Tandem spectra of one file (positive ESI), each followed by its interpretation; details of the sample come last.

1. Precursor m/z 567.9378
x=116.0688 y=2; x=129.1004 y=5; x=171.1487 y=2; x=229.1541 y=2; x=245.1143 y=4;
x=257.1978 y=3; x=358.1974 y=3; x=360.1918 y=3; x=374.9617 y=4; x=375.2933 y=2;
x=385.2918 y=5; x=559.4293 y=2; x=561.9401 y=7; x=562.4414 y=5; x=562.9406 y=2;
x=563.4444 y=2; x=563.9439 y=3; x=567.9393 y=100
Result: Fragments with one fitting formula: 116.0688 C5H10NO2+. RT 6.2 min.

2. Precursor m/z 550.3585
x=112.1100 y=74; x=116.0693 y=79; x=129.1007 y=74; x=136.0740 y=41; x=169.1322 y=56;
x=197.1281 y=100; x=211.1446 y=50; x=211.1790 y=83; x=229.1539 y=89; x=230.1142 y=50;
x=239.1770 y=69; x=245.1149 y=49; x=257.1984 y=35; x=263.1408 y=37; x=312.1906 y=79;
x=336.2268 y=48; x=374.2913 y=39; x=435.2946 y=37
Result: Fragments with one fitting formula: 116.0693 C5H10NO2+, 112.1100 C7H14N+. RT 5.8 min.

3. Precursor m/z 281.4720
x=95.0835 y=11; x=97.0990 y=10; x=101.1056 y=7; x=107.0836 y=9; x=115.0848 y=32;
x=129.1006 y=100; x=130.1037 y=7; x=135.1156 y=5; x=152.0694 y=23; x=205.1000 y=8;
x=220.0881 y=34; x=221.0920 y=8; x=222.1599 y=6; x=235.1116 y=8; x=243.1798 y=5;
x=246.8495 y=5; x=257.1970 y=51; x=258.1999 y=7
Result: No confident match or formula. RT 6.3 min.

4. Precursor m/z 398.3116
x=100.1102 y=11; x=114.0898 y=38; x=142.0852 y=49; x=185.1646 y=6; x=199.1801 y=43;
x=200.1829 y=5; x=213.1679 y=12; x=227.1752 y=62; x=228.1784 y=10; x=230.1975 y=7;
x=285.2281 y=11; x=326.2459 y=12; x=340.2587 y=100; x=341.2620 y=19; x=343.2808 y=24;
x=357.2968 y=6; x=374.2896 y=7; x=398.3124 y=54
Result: Fragments with one fitting formula: 100.1102 C6H14N+. RT 5.8 min.

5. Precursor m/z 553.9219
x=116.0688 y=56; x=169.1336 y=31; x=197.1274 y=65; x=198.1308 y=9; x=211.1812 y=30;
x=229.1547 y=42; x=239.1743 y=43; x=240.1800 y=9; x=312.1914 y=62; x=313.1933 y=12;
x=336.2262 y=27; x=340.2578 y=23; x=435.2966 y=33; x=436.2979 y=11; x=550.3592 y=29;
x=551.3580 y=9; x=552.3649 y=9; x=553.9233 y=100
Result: Fragments with one fitting formula: 169.1336 C9H17N2O+, 116.0688 C5H10NO2+. RT 6.1 min.

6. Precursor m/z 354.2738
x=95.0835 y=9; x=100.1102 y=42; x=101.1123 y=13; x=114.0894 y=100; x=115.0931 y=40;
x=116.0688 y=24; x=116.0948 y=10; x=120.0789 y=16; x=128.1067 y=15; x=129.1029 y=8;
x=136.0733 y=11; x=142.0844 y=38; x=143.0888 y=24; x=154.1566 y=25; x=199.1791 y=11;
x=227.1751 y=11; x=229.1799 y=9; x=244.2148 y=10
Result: Fragments with one fitting formula: 154.1566 C10H20N+, 116.0688 C5H10NO2+, 100.1102 C6H14N+. RT 5.4 min.

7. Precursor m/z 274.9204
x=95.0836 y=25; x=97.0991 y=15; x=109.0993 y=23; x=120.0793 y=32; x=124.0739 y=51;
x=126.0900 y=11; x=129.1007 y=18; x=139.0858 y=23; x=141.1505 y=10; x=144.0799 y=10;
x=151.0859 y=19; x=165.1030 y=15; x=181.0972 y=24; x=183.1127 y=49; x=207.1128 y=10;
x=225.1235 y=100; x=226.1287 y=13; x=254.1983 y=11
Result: No annotation. RT 5.2 min.

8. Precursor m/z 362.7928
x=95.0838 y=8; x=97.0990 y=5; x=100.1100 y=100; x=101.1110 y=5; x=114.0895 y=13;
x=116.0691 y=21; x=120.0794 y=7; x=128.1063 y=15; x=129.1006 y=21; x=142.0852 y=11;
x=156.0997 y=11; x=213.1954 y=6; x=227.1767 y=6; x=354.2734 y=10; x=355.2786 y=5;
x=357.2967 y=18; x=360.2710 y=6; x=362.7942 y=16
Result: Fragments with one fitting formula: 116.0691 C5H10NO2+, 100.1100 C6H14N+. RT 5.9 min.

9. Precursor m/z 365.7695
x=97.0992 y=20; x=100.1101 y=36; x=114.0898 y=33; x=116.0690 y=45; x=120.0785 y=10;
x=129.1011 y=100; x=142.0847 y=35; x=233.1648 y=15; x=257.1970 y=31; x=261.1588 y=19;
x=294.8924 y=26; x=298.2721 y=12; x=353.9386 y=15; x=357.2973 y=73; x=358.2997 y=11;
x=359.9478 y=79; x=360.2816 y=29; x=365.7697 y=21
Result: Fragments with one fitting formula: 116.0690 C5H10NO2+, 100.1101 C6H14N+, 97.0992 C7H13+. RT 5.5 min.

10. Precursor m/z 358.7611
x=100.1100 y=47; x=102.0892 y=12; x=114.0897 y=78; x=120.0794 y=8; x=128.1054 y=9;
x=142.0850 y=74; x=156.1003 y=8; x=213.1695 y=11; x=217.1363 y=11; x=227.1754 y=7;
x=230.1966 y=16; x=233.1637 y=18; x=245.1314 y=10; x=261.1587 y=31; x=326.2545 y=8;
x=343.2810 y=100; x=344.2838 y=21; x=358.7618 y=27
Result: Fragments with one fitting formula: 100.1100 C6H14N+. RT 5.2 min.

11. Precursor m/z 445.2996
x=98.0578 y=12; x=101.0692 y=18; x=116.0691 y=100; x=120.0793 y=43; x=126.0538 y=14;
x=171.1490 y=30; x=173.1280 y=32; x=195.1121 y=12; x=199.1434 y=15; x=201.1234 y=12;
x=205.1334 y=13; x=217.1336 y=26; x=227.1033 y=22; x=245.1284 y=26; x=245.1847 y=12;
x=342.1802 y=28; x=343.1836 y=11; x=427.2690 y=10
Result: Likely formula C21H40N4O6 ([M+H]+, ion C21H41N4O6+). This scan alone may not settle the call. (p = 0.88). RT 5.7 min.

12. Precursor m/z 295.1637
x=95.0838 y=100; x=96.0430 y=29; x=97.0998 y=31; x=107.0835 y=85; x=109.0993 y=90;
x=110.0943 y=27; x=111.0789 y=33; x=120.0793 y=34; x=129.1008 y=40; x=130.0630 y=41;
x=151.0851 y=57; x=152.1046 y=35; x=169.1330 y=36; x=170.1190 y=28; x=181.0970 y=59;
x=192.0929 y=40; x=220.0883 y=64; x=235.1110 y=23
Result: Formula candidates: C15H23N2O4+ (81% of fragment height). Fragments with one fitting formula: 97.0998 C7H13+. RT 5.5 min.

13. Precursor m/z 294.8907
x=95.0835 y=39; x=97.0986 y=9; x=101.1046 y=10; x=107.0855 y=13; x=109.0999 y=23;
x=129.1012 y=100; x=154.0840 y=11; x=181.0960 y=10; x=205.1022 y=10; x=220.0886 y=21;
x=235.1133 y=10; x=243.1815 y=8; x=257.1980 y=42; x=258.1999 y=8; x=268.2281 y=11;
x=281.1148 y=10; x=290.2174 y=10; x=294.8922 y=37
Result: No annotation. RT 6.3 min.

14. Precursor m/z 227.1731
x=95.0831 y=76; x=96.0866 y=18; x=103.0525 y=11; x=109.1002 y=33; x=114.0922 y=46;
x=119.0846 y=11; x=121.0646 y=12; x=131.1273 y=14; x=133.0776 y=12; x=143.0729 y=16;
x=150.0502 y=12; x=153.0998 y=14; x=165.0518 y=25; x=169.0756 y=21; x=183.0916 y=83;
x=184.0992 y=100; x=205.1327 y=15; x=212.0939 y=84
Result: Unknown. RT 5.1 min.

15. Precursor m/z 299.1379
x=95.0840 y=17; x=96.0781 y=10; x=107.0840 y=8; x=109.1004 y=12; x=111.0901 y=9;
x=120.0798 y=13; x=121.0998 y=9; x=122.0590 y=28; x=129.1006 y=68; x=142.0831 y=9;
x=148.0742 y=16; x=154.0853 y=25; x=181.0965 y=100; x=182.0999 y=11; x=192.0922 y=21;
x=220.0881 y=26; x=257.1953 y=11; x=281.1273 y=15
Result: Peaks explained: 181.0965 C9H13N2O2+, 122.0590 C7H8NO+. Ion formula probably C17H19N2O3+. (p = 0.57). RT 6.4 min.
Structure candidates for C17H18N2O3 [M+H]+, most likely first: diphoxazide, CC(=O)NNC(=O)CC(O)(c1ccccc1)c1ccccc1: 0.31 | other: 0.69

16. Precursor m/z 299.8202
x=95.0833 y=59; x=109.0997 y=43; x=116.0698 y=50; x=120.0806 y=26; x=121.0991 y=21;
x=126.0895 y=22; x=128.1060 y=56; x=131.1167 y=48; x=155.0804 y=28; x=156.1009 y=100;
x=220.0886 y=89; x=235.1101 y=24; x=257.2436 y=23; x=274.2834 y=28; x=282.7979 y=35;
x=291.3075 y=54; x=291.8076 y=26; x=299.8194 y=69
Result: Not annotated. RT 5.2 min.

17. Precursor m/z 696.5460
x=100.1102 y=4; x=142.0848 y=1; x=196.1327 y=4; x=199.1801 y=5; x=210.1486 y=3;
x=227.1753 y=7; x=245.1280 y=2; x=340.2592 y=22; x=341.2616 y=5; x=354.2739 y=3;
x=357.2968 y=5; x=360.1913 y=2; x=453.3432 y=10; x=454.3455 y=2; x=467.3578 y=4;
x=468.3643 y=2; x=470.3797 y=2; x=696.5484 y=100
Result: Fragments: 210.1486 C12H20NO2+, 199.1801 C11H23N2O+, 196.1327 C11H18NO2+, 142.0848 C7H12NO2+, 100.1102 C6H14N+. Ion formula probably C35H70N9O5+. (p = 0.59). RT 5.4 min.

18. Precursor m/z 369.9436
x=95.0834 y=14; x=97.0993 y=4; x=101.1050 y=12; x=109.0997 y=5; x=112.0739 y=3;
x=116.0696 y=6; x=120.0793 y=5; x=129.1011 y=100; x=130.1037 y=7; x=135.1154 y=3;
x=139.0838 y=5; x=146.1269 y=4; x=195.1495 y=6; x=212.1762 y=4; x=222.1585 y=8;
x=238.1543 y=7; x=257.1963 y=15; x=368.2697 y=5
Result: Fragments with one fitting formula: 116.0696 C5H10NO2+, 101.1050 C5H13N2+. RT 6.5 min.

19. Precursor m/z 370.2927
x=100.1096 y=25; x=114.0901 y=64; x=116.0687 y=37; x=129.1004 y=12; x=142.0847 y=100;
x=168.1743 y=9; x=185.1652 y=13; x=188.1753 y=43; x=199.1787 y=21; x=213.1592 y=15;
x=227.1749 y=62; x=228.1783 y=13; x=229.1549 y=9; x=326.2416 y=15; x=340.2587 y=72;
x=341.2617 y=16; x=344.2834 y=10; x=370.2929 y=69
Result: Ion formula probably C21H40NO4+. (p = 0.72). RT 5.4 min.

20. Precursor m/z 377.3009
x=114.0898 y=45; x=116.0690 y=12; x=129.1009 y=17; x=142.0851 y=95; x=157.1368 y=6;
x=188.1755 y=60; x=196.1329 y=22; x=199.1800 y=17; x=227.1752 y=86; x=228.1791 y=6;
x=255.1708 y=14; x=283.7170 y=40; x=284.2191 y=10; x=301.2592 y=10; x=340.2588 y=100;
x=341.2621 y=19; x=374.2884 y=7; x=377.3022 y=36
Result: Fragments with one fitting formula: 116.0690 C5H10NO2+. RT 5.8 min.

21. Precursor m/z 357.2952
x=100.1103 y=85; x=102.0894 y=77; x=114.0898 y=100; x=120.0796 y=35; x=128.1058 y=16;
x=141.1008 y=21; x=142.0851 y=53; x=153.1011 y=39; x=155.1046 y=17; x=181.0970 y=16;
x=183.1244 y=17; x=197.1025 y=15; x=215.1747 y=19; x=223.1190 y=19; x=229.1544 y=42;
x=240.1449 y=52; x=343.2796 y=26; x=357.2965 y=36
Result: Fragments with one fitting formula: 100.1103 C6H14N+. RT 5.3 min.

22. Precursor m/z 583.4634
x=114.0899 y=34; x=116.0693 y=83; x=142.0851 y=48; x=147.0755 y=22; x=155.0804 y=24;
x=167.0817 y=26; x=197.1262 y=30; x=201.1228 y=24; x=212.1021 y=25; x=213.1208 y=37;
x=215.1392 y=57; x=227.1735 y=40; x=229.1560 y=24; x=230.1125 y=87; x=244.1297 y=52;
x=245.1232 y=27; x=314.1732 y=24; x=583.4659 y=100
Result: Fragments with one fitting formula: 116.0693 C5H10NO2+. RT 5.4 min.

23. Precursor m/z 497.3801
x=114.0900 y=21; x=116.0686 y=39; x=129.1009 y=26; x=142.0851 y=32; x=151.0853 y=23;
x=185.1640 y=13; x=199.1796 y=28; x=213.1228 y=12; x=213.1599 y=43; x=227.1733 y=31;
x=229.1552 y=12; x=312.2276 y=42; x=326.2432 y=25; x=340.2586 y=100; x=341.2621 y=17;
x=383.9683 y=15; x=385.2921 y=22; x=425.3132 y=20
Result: Fragments with one fitting formula: 116.0686 C5H10NO2+. RT 6.5 min.

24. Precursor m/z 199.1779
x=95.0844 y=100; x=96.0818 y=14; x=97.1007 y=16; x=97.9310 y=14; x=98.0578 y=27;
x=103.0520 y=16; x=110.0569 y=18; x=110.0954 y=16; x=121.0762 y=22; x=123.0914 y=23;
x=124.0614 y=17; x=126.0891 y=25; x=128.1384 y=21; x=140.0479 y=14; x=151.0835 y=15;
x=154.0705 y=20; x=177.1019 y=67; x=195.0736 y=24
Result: Fragments with one fitting formula: 97.1007 C7H13+. RT 5.1 min.

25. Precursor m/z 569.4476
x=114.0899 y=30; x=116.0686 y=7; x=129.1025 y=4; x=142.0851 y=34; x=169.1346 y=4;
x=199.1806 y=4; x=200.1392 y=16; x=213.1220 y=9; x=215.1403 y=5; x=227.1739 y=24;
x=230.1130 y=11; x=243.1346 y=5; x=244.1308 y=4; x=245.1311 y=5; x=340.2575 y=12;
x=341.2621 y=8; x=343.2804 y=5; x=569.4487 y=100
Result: Formula candidates: C32H61N2O6+ (96% of fragment height). Fragments with one fitting formula: 116.0686 C5H10NO2+. RT 5.1 min.

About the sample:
Sample origin: Xenorhabdus
Acquired on: impact
Preparation in this study: Bacterial culture extracts analysed by UPLC-HRMS on a Bruker impact QTOF instrument.
Study: Xenorhabdus Photorhabdus GoetheUni
MassIVE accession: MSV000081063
